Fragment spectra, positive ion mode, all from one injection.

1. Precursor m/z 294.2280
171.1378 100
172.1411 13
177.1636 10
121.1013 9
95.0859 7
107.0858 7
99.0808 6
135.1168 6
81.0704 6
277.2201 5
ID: The ion is C14H32NO5+. A better scan would help confirm this. Much of the strong signal is not assigned to this ion. RT 259 s.

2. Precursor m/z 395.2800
125.0962 100
209.1171 83 C12H17O3+
107.0859 50 C8H11+
127.1120 45 C8H15O+
95.0860 40 C7H11+
155.1065 38 C9H15O2+
93.0703 38 C7H9+
123.0805 37
183.1380 36 C11H19O2+
99.0445 35 C5H7O2+
ID: Best ion formula, uncertain: C23H39O5+. A better scan would help confirm this. Confidence 0.64. RT 259 s.

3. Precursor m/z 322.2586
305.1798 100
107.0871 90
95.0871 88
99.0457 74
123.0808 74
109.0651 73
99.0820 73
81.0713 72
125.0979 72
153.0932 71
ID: Best ion formula, uncertain: C16H36NO5+. The call may need more than this one scan. Much of the strong signal is not assigned to this ion. RT 259 s.

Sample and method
Source given for the study: Bike
MS platform: Q Exactive
Preparation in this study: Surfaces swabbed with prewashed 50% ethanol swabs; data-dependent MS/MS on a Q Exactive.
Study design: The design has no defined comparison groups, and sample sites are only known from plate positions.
Run details: material: swab of bike, helmet or lock surface; setting: bike and helmet surfaces; extract: 50% ethanol swab
Project: Wide MS Course Human Habitat Group 1
